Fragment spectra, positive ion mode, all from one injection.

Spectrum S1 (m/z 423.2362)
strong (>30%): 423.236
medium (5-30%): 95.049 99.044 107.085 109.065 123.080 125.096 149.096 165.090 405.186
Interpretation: Small ions: 109.065 C7H9O+, 107.085 C8H11+, 99.044 C5H7O2+, 95.049 C6H7O+. Retention time: 3.5 min.

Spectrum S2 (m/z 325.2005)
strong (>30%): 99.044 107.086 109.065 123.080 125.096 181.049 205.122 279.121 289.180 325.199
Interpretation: Tentative composition C18H29O5+. Estimated probability 0.88. Retention time: 3.5 min.
Peak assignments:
- 99.044 C5H7O2+
- 107.086 C8H11+
- 109.065 C7H9O+
- 181.049 C9H9O4+ loss of C9H20O
- 205.122 C13H17O2+ loss of C5H12O3
- 289.180 C18H25O3+ loss of 2 H2O
- 325.199 C18H29O5+ (precursor)

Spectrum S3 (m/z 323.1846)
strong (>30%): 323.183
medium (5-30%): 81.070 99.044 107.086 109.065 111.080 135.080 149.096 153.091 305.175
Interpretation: Ion formula C18H27O5+; adduct and structure open. A better scan would help confirm this. Estimated probability 0.93. Retention time: 3.6 min.
Peak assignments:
- 81.070 C6H9+
- 99.044 C5H7O2+
- 107.086 C8H11+
- 109.065 C7H9O+
- 111.080 C7H11O+
- 153.091 C9H13O2+ loss of C9H14O3
- 305.175 C18H25O4+ loss of H2O
- 323.183 C18H27O5+ (precursor)

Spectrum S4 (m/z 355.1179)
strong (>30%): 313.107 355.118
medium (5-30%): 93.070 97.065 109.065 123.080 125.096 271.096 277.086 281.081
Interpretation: Likely formula C20H18O6 ([M+H]+, ion C20H19O6+). Estimated probability 0.76. Retention time: 3.6 min.
Peak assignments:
- 93.070 C7H9+
- 97.065 C6H9O+
- 109.065 C7H9O+
- 271.096 C16H15O4+ loss of C4H4O2
- 277.086 C18H13O3+ loss of C2H6O3
- 281.081 C17H13O4+ loss of C3H6O2
- 313.107 C18H17O5+ loss of C2H2O
- 355.118 C20H19O6+ (precursor)

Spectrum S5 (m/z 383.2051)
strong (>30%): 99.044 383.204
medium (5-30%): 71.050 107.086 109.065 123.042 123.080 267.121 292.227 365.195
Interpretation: Likely formula C18H32O7 ([M+Na]+, ion C18H32NaO7+). Estimated probability 0.78. Retention time: 3.6 min.
Peak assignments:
- 71.050 C4H7O+
- 99.044 C5H7O2+
- 107.086 C8H11+
- 109.065 C7H9O+
- 123.042 C5H8NaO2+
- 267.121 C12H20NaO5+ loss of C6H12O2
- 365.195 C18H30NaO6+ loss of H2O
- 383.204 C18H32NaO7+ (precursor)

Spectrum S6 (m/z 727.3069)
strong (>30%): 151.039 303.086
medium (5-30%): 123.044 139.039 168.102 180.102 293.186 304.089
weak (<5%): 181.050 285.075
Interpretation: Small ions: 139.039 C7H7O3+, 123.044 C7H7O2+. Candidate ion formulas, none certain: C37H47N2O13+ (100% of fragment height). Retention time: 3.6 min.

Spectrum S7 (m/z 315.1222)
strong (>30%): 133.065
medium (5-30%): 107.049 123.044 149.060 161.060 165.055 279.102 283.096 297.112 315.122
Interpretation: Tentatively 6-Hydroxyenterolactone, O=C1OCC(Cc2cccc(O)c2)C1Cc1cc(O)ccc1O or a related isomer (C18H18O5, [M+H]+). Class: Furanoid lignans. Estimated probability 0.52. Retention time: 3.6 min.
Possible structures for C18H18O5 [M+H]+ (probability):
- 5-Hydroxyenterolactone, O=C1OCC(Cc2cccc(O)c2)C1Cc1cc(O)cc(O)c1 26%
- 4'-Hydroxyenterolactone, O=C1OCC(Cc2ccc(O)c(O)c2)C1Cc1cccc(O)c1 10%
- 4-Hydroxyenterolactone, O=C1OCC(Cc2cccc(O)c2)C1Cc1ccc(O)c(O)c1 8%
- 6'-Hydroxyenterolactone, O=C1OCC(Cc2cc(O)ccc2O)C1Cc1cccc(O)c1 4%
- 6-Hydroxyenterolactone, O=C1OCC(Cc2cccc(O)c2)C1Cc1cc(O)ccc1O 4%
- not listed 48%
Peak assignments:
- 107.049 C7H7O+
- 123.044 C7H7O2+ loss of C11H12O3
- 133.065 C9H9O+ loss of C9H10O4
- 149.060 C9H9O2+ loss of C9H10O3
- 161.060 C10H9O2+ loss of C8H10O3
- 165.055 C9H9O3+ loss of C9H10O2
- 279.102 C18H15O3+ loss of 2 H2O
- 283.096 C17H15O4+ loss of CH4O
- 297.112 C18H17O4+ loss of H2O
- 315.122 C18H19O5+ (precursor)

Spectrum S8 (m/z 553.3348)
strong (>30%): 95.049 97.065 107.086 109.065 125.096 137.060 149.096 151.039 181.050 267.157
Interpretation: Candidate ion formulas, none certain: C28H50NaO9+ (100% of fragment height). Top candidate: [M+Na]+ of C28H50O9. Under C28H50NaO9+: fragments: 267.157 C13H24NaO4+, 181.050 C9H9O4+, 151.039 C8H7O3+, 137.060 C8H9O2+, 109.065 C7H9O+, 107.086 C8H11+, 97.065 C6H9O+, 95.049 C6H7O+. Retention time: 3.6 min.

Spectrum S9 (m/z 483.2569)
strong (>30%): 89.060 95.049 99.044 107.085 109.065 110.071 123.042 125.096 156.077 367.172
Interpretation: Small ions: 156.077 C6H10N3O2+, 110.071 C5H8N3+, 109.065 C7H9O+, 107.085 C8H11+, 99.044 C5H7O2+, 95.049 C6H7O+, 89.060 C4H9O2+. Retention time: 3.6 min.

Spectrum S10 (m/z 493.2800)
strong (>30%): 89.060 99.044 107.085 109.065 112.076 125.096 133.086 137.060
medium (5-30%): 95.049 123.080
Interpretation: Small ions: 112.076 C6H10NO+, 109.065 C7H9O+, 107.085 C8H11+, 99.044 C5H7O2+, 95.049 C6H7O+, 89.060 C4H9O2+. Retention time: 3.6 min.

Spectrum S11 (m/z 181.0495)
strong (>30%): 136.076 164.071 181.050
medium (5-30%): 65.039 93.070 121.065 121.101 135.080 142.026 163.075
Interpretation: Ion formula C9H9O4+; adduct and structure open. Retention time: 3.6 min.

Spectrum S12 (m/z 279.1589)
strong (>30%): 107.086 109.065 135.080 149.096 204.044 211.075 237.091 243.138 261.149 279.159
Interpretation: Likely formula C16H22O4 ([M+H]+, ion C16H23O4+). Estimated probability 0.80. Retention time: 3.6 min.
Peak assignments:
- 107.086 C8H11+ loss of C8H12O4
- 109.065 C7H9O+ loss of C9H14O3
- 243.138 C16H19O2+ loss of 2 H2O
- 261.149 C16H21O3+ loss of H2O
- 279.159 C16H23O4+ (precursor)

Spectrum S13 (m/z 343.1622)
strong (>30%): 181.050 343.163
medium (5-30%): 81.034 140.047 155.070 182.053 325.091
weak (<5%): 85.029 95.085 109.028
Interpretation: Likely formula C17H24N2O4 ([M+Na]+, ion C17H24N2NaO4+). This ion alone may not settle the call. Estimated probability 0.86. Retention time: 3.7 min.
Peak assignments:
- 81.034 C5H5O+
- 85.029 C4H5O2+
- 95.085 C7H11+
- 109.028 C6H5O2+
- 140.047 C8H7NNa+
- 155.070 C8H11O3+ loss of C9H13N2NaO
- 181.050 C9H9O4+ loss of C8H15N2Na
- 343.163 C17H24N2NaO4+ (precursor)

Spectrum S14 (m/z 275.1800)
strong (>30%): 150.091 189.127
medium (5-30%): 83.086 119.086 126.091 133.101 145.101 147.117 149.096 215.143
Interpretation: Small ions: 145.101 C11H13+, 126.091 C7H12NO+, 119.086 C9H11+, 83.086 C6H11+. Retention time: 3.7 min.

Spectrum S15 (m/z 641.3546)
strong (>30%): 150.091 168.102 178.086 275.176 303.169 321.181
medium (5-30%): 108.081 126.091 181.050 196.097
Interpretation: Tentative composition C34H49N4O8+. This ion alone may not settle the call. Estimated probability 0.76. Retention time: 3.7 min.
Peak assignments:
- 108.081 C7H10N+
- 126.091 C7H12NO+
- 150.091 C9H12NO+
- 168.102 C9H14NO2+
- 178.086 C10H12NO2+
- 196.097 C10H14NO3+
- 275.176 C16H23N2O2+
- 303.169 C17H23N2O3+
- 321.181 C17H25N2O4+

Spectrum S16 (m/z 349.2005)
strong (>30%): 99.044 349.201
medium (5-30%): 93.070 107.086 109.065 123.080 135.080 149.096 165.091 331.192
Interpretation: Ion formula C20H29O5+; adduct and structure open. A better scan would help confirm this. Estimated probability 0.96. Retention time: 3.7 min.
Peak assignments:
- 93.070 C7H9+
- 99.044 C5H7O2+
- 107.086 C8H11+
- 109.065 C7H9O+
- 165.091 C10H13O2+ loss of C10H16O3
- 331.192 C20H27O4+ loss of H2O
- 349.201 C20H29O5+ (precursor)

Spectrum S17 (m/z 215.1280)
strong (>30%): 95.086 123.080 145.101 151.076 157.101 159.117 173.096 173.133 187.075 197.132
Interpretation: Ion formula C11H19O4+; adduct and structure open. A better scan would help confirm this. Retention time: 3.7 min.

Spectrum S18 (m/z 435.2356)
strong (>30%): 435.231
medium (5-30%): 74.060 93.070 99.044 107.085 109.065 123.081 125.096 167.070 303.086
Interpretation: Small ions: 109.065 C7H9O+, 107.085 C8H11+, 99.044 C5H7O2+, 93.070 C7H9+, 74.060 C3H8NO+. Retention time: 3.7 min.

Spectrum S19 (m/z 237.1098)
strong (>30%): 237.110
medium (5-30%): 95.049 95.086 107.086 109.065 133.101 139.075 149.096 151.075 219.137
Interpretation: Likely formula C11H18O4 ([M+Na]+, ion C11H18NaO4+). Estimated probability 0.76. Retention time: 3.7 min.
Peak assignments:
- 95.049 C6H7O+ loss of C5H11NaO3
- 95.086 C7H11+ loss of C4H7NaO4
- 107.086 C8H11+ loss of C3H7NaO4
- 109.065 C7H9O+ loss of C4H9NaO3
- 139.075 C8H11O2+ loss of C3H7NaO2
- 151.075 C9H11O2+ loss of C2H7NaO2
- 237.110 C11H18NaO4+ (precursor)

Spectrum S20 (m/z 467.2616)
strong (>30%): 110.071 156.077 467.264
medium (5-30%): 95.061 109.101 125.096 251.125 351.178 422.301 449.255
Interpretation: Tentative composition C23H40NaO8+. A better scan would help confirm this. Retention time: 3.7 min.

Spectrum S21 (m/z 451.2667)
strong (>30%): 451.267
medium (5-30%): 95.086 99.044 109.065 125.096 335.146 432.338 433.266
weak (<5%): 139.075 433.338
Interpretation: Small ions: 109.065 C7H9O+, 99.044 C5H7O2+, 95.086 C7H11+. Retention time: 3.7 min.

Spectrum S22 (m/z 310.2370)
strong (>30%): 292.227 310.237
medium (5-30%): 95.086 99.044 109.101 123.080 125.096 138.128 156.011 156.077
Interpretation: Tentative composition C18H32NO3+. A better scan would help confirm this. Estimated probability 0.85. Retention time: 3.8 min.
Peak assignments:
- 95.086 C7H11+
- 99.044 C5H7O2+
- 109.101 C8H13+
- 138.128 C9H16N+ loss of C9H16O3
- 292.227 C18H30NO2+ loss of H2O
- 310.237 C18H32NO3+ (precursor)

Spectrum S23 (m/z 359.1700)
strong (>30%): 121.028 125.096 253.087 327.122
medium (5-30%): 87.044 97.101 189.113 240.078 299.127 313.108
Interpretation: Small ions: 97.101 C7H13+, 87.044 C4H7O2+. Retention time: 3.8 min.

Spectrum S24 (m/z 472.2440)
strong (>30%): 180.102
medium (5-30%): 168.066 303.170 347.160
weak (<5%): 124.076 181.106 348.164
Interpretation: Candidate ion formulas, none certain: C25H34N3O6+ (92% of fragment height). Top candidate: [M+H]+ of C25H33N3O6. Under C25H34N3O6+: peaks explained: 347.160 C18H23N2O5+, 303.170 C17H23N2O3+, 180.102 C10H14NO2+, 168.066 C8H10NO3+, 124.076 C7H10NO+. Retention time: 3.8 min.

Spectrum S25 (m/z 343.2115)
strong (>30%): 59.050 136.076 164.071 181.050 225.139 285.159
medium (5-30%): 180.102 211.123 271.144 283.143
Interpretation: Tentative composition C18H31O6+. A better scan would help confirm this. Retention time: 3.8 min.

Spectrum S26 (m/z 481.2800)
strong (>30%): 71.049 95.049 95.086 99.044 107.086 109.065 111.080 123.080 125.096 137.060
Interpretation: Tentative composition C26H41O8+. Estimated probability 0.63. Retention time: 3.8 min.
Peak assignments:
- 71.049 C4H7O+
- 95.049 C6H7O+
- 95.086 C7H11+
- 99.044 C5H7O2+
- 107.086 C8H11+
- 109.065 C7H9O+
- 111.080 C7H11O+
- 137.060 C8H9O2+

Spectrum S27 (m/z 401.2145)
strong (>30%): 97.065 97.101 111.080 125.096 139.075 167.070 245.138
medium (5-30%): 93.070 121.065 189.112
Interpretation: Small ions: 121.065 C8H9O+, 111.080 C7H11O+, 97.101 C7H13+, 97.065 C6H9O+, 93.070 C7H9+. Retention time: 3.8 min.

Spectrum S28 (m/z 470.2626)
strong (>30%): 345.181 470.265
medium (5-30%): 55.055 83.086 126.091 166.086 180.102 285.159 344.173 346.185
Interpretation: Small ions: 126.091 C7H12NO+, 83.086 C6H11+, 55.055 C4H7+. Retention time: 3.8 min.

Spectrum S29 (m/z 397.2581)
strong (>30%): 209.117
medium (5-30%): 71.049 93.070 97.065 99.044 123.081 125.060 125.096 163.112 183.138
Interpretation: Likely formula C22H36O6 ([M+H]+, ion C22H37O6+). Estimated probability 0.73. Retention time: 3.8 min.
Peak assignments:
- 71.049 C4H7O+
- 93.070 C7H9+
- 97.065 C6H9O+
- 99.044 C5H7O2+
- 125.060 C7H9O2+
- 163.112 C11H15O+
- 183.138 C11H19O2+
- 209.117 C12H17O3+ loss of C10H20O3

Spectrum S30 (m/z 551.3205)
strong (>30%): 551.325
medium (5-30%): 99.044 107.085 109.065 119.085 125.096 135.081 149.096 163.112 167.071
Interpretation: Candidate ion formulas, none certain: C30H47O9+ (100% of fragment height). Under C30H47O9+: peaks explained: 167.071 C9H11O3+, 163.112 C11H15O+, 119.085 C9H11+, 109.065 C7H9O+, 107.085 C8H11+, 99.044 C5H7O2+. Retention time: 3.8 min.

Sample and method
Organism or sample type: Homo sapiens
Acquired on: Q Exactive
This injection: time: visit 1; extract: ethanol-water (9:1); method: C18 reverse phase, positive mode, Q Exactive; material: stool; treatment: sleep restriction/sleep loss
Study: ONR Primary - Stool
